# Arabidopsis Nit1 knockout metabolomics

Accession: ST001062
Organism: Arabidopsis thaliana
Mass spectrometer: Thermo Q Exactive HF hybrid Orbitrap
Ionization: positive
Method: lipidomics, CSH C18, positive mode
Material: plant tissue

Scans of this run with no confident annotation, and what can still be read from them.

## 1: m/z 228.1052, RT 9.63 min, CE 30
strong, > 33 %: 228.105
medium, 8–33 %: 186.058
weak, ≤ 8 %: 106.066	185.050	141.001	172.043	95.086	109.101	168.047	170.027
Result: Losses from the precursor: C3H6 to 186.058, C4H8 to 172.043. By mass alone: 109.101 C8H13+, 106.066 C7H8N+, 95.086 C7H11+. Tentative formulas, best first: C11H18NO2S+ (score 0.81, explains 85%). Top candidate: [M+H]+ of C11H17NO2S.

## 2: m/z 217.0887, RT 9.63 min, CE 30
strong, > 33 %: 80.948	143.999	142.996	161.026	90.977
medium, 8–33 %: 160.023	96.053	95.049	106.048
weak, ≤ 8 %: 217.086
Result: Losses from the precursor: C4H8 to 161.026. By mass alone: 95.049 C6H7O+.

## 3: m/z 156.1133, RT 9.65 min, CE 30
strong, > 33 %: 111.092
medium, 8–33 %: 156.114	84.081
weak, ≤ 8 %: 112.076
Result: Losses from the precursor: CH3NO to 111.092. Likely formula C7H13N3O ([M+H]+, ion C7H14N3O+). Class: Carboxylic acids and derivatives.

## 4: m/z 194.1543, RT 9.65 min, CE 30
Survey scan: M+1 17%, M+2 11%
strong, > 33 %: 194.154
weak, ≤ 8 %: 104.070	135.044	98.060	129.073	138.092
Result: Losses from the precursor: C4H8 to 138.092. By mass alone: 138.092 C8H12NO+, 98.060 C5H8NO+.

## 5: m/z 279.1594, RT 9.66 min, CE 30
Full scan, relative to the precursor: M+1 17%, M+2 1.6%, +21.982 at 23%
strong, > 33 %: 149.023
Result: [M+H]+ of C16H22O4; a weak lead is Dibutyl phthalate, CCCCOC(=O)c1ccccc1C(=O)OCCCC or something close to it. Class: Benzene and substituted derivatives.
Candidates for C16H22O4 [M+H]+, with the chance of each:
- Dibutyl phthalate, CCCCOC(=O)c1ccccc1C(=O)OCCCC: 48%
- Diisobutyl phthalate, CC(C)COC(=O)c1ccccc1C(=O)OCC(C)C: 7%
- Octyl hydrogen phthalate, CCCCCCCCOC(=O)c1ccccc1C(=O)O: 5%
- MEHP, CCCCC(CC)COC(=O)c1ccccc1C(=O)O: 4%
- something else: 36%

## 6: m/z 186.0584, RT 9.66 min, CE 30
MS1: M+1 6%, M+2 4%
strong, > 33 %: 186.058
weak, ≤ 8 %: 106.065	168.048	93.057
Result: Losses from the precursor: H2O to 168.048. Tentative composition C8H12NO2S+. The call may need more than this one scan.

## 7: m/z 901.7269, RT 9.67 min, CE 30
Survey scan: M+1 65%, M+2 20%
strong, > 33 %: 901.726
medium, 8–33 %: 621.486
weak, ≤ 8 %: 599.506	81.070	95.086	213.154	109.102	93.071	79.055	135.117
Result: Tentative composition C57H98NaO6+.

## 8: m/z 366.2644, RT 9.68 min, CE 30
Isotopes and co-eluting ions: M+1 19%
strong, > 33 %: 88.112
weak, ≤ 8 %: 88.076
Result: Tentative composition C21H36NO4+.

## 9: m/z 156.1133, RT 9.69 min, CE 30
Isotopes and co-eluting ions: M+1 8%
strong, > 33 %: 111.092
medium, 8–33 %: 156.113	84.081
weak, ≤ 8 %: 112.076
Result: Losses from the precursor: CH3NO to 111.092. Likely formula C7H13N3O ([M+H]+, ion C7H14N3O+). Class: Carboxylic acids and derivatives.

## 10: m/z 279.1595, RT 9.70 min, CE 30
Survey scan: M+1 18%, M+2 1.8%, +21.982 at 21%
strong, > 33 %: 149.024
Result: [M+H]+ of C16H22O4; a weak lead is Dibutyl phthalate, CCCCOC(=O)c1ccccc1C(=O)OCCCC or something close to it.
Candidates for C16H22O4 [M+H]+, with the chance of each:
- Dibutyl phthalate, CCCCOC(=O)c1ccccc1C(=O)OCCCC: 48%
- Diisobutyl phthalate, CC(C)COC(=O)c1ccccc1C(=O)OCC(C)C: 7%
- Octyl hydrogen phthalate, CCCCCCCCOC(=O)c1ccccc1C(=O)O: 5%
- MEHP, CCCCC(CC)COC(=O)c1ccccc1C(=O)O: 4%
- something else: 36%

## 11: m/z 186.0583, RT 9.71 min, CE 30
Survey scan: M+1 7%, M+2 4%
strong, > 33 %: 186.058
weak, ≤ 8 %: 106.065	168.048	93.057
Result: Losses from the precursor: H2O to 168.048. Tentative composition C8H12NO2S+. The call may need more than this one scan.

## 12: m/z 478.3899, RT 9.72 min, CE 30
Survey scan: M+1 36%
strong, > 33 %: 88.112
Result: Tentative composition C29H52NO4+.

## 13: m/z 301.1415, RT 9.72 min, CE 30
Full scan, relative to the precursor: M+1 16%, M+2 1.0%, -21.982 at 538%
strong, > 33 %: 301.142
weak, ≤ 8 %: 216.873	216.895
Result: Tentative composition C16H22NaO4+. This scan alone may not settle the call.

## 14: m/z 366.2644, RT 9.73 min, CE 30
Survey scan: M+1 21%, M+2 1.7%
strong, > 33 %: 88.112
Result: Tentative composition C21H36NO4+.

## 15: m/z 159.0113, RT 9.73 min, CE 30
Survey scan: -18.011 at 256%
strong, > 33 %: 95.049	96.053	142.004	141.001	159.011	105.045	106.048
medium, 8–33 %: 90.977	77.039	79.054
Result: Losses from the precursor: H2O to 141.001, SO3 to 79.054. Best structure, with high confidence: Benzenesulfonic acid, O=S(=O)(O)c1ccccc1 (C6H6O3S, [M+H]+). Some main peaks are unassigned, so the spectrum may be mixed.
